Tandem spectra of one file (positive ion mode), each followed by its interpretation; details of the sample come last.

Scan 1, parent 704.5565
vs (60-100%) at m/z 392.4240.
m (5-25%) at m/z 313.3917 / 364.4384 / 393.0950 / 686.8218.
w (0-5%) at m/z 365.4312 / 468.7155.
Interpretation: Tentatively the lipid PC O-31:1 (C39H78NO7P, [M+H]+). Eluted at 3655 s.
Assigned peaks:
392.4240 = C27H54N+

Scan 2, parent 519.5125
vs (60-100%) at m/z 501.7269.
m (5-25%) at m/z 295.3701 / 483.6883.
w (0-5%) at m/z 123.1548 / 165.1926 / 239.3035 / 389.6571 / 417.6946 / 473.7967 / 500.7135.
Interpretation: Tentative composition C35H67O2+. This scan alone may not settle the call. Much of the strong signal is not assigned to this ion. Eluted at 3662 s.

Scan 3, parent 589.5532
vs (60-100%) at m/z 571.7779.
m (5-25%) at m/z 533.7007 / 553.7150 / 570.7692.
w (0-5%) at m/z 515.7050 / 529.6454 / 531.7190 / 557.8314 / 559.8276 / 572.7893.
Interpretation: Composition C39H73O3+; not identified further. This scan alone may not settle the call. Much of the strong signal is not assigned to this ion. Eluted at 3668 s.

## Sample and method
Sample origin: Homo sapiens
Instrument: LTQ Orbitrap Velos
Time: 24 h
Treatment: mock infection
Material: primary human airway epithelial cells
Method: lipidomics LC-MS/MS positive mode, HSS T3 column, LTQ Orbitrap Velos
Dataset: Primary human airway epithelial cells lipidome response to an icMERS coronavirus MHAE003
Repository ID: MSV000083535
